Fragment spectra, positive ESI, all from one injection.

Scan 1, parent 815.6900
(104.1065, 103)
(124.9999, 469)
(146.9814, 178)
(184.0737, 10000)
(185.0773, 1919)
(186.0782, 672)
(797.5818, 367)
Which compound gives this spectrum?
Probably SM 42:2;O2, C47H93N2O6P, as [M+H]+. The selected precursor is its M+2 isotope peak. (p = 0.72). RT 23.0 min.

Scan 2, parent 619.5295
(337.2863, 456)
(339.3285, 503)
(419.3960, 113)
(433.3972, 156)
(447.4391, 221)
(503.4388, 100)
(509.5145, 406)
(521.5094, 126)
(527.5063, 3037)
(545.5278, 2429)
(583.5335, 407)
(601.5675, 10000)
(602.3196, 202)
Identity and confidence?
Reads as inorganic or metal-containing ion. (p = 0.80). RT 22.5 min.

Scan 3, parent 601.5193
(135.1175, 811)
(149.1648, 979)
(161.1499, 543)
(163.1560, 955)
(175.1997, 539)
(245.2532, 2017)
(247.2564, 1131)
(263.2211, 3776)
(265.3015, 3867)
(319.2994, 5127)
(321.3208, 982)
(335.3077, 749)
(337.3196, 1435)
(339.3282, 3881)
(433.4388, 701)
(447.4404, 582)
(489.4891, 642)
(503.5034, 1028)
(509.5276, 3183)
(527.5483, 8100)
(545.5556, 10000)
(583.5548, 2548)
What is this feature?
Tentative composition C39H69O4+. RT 22.5 min.

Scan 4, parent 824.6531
(184.0443, 10000)
(538.5524, 238)
(640.7152, 148)
(641.7197, 102)
(763.6996, 312)
(764.6347, 2247) <C46H87NO5P+ (C2H4O2 lost)>
(765.6343, 944)
What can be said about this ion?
Ion C48H91NO7P+, likely [M+H-H2O]+ of C48H92NO8P; structure open. This scan alone may not settle the call. (p = 0.73). RT 22.9 min.

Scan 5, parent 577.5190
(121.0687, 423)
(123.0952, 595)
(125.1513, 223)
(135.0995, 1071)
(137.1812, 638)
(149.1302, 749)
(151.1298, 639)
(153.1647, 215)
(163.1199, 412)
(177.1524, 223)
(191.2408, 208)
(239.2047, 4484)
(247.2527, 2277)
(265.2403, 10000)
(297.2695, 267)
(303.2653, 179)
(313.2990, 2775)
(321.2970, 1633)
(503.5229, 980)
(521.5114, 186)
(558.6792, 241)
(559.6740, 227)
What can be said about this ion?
Tentative composition C37H69O4+. RT 23.3 min.

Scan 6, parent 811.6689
(184.0310, 10000)
(750.6760, 163)
(751.5981, 1039) <C45H84O6P+ (C2H8N2 lost)>
(752.5533, 393)
(793.6619, 2284) <C47H90N2O5P+ (H2O lost)>
Annotation?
Probably SM 42:3;O2, C47H91N2O6P, as [M+H]+. This scan alone may not settle the call. (p = 0.86). RT 22.4 min.

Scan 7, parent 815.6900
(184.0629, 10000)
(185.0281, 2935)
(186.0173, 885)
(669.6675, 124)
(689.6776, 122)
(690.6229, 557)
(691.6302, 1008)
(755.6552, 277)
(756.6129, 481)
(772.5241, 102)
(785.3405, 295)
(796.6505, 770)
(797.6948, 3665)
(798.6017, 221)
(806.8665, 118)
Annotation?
A weak lead: SM 42:2;O2, C47H93N2O6P, [M+H]+. The selected precursor is its M+2 isotope peak. (p = 0.62). RT 23.0 min.

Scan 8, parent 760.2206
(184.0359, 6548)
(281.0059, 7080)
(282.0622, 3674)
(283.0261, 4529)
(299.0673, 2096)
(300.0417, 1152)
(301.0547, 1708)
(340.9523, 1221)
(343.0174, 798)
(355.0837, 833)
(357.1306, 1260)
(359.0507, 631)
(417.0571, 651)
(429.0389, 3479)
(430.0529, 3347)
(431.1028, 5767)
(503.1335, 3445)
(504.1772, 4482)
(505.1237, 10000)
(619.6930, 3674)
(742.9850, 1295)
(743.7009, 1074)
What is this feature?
Reads as siloxane background ion. This scan alone may not settle the call. (p = 0.93). RT 22.9 min.

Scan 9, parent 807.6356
(146.9821, 1194) <C2H5NaO4P+>
(584.5784, 271)
(602.5887, 222)
(624.5699, 10000)
(625.5742, 1105)
(748.5634, 3740) <C42H80NNaO6P+ (C3H9N lost)>
(749.5681, 425)
(807.6367, 327) <C45H89N2NaO6P+ precursor>
What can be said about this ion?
A weak lead: SM 40:2;O2, C45H89N2O6P, [M+Na]+. (p = 0.51). RT 22.2 min.

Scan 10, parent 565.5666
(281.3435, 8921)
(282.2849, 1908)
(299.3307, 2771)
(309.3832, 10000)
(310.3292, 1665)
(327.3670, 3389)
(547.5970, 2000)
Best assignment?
The ion is C36H73N2O2+. This scan alone may not settle the call. Some main peaks are unassigned, so the spectrum may be mixed. RT 22.8 min.

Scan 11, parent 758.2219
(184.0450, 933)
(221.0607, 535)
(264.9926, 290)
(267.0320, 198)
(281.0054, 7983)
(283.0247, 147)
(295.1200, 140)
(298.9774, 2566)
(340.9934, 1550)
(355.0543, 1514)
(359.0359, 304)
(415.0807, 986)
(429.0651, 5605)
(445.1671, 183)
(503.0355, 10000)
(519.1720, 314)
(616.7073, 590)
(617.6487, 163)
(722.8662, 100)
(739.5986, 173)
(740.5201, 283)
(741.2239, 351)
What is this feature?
Reads as siloxane background ion. This scan alone may not settle the call. (p = 0.93). RT 22.9 min.

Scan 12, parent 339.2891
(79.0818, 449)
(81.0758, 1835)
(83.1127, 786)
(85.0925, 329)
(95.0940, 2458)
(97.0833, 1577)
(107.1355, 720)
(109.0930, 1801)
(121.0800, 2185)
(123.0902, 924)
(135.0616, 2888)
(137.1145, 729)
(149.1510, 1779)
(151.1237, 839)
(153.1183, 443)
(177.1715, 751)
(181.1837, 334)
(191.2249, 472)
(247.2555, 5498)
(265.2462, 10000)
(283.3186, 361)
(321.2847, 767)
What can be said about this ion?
The ion is C21H39O3+. This scan alone may not settle the call. Some main peaks are unassigned, so the spectrum may be mixed. RT 23.4 min.

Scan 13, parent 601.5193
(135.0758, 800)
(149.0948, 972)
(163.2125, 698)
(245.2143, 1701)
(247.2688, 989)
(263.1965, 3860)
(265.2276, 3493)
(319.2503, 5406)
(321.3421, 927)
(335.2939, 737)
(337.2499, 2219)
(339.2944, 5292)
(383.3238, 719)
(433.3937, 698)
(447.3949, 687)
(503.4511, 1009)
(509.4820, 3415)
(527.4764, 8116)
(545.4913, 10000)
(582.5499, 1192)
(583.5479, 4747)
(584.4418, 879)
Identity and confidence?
Tentative composition C39H69O4+. This scan alone may not settle the call. Some main peaks are unassigned, so the spectrum may be mixed. RT 22.6 min.

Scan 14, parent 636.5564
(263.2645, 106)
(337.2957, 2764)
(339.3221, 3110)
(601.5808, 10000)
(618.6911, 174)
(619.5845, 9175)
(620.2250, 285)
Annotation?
Tentative composition C39H74NO5+. This scan alone may not settle the call. Some main peaks are unassigned, so the spectrum may be mixed. RT 22.5 min.

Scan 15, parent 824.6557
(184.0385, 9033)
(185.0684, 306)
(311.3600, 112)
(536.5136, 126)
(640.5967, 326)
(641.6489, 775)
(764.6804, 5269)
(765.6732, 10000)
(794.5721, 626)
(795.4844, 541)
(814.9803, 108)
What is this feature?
Tentative composition C48H91NO7P+. This scan alone may not settle the call. RT 22.3 min.

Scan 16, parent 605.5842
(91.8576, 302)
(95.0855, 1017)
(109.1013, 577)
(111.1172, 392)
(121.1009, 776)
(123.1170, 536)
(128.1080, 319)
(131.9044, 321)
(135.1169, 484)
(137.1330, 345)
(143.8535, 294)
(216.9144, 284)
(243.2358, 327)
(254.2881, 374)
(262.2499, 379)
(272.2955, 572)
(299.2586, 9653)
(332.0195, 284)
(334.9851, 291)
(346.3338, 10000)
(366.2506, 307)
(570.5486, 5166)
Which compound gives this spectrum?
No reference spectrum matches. No confident formula. Neutral losses: H2O + NH3 to 570.5486. Fragments with one fitting formula: 123.1170 C9H15+, 121.1009 C9H13+, 109.1013 C8H13+, 95.0855 C7H11+. RT 22.7 min.

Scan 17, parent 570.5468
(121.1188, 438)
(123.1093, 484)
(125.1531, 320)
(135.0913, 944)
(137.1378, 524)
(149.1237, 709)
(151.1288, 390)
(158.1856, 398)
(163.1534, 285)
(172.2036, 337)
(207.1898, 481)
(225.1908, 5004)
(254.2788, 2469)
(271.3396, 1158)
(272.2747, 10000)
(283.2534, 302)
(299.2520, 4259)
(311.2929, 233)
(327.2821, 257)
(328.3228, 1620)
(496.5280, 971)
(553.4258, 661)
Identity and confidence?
Tentative composition C35H72NO4+. RT 22.7 min.

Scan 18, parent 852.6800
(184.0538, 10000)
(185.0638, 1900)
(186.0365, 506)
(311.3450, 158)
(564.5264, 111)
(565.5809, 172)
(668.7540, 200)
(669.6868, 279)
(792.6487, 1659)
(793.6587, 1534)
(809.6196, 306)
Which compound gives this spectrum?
Tentative composition C50H95NO7P+. This scan alone may not settle the call. RT 22.9 min.

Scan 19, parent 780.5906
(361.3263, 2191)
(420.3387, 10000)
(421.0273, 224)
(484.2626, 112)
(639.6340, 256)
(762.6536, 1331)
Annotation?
A weak lead: PE 40:3, C45H84NO8P, [M+H-H2O]+. (p = 0.59). RT 23.1 min.

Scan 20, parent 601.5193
(93.0698, 435) <C7H9+>
(95.0854, 2271) <C7H11+>
(97.1011, 699) <C7H13+>
(107.0855, 479) <C8H11+>
(109.1013, 1594) <C8H13+>
(111.1168, 366) <C8H15+>
(121.1014, 1135) <C9H13+>
(123.1171, 946) <C9H15+>
(135.1171, 1144) <C10H15+>
(137.1328, 549) <C10H17+>
(149.1328, 772) <C11H17+>
(151.1484, 352) <C11H19+>
(161.1326, 356) <C12H17+>
(163.1486, 511) <C12H19+>
(175.1483, 345) <C13H19+>
(245.2270, 403) <C18H29+>
(247.2428, 391) <C18H31+>
(263.2375, 1171) <C18H31O+>
(265.2533, 792) <C18H33O+>
(527.4835, 966) <C36H63O2+ (C3H6O2 lost)>
(545.4940, 1385) <C36H65O3+ (C3H4O lost)>
(601.5201, 10000) <C39H69O4+ precursor>
Identity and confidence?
Tentative composition C39H69O4+. (p = 0.85). RT 22.6 min.

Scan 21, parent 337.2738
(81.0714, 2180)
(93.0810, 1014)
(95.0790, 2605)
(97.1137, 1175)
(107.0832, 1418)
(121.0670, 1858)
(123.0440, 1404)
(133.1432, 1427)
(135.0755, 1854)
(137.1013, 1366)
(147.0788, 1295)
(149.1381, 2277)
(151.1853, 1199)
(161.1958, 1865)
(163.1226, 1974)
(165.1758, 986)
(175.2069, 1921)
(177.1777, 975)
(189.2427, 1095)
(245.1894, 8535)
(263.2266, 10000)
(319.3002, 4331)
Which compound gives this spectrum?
Tentative composition C21H37O3+. Some main peaks are unassigned, so the spectrum may be mixed. RT 22.5 min.

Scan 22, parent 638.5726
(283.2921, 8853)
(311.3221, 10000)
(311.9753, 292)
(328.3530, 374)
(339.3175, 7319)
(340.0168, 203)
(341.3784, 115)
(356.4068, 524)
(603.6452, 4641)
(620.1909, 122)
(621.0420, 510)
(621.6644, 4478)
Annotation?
Tentative composition C39H76NO5+. This scan alone may not settle the call. Some main peaks are unassigned, so the spectrum may be mixed. RT 23.3 min.

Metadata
Mass spectrometer: LTQ Velos ETD
Run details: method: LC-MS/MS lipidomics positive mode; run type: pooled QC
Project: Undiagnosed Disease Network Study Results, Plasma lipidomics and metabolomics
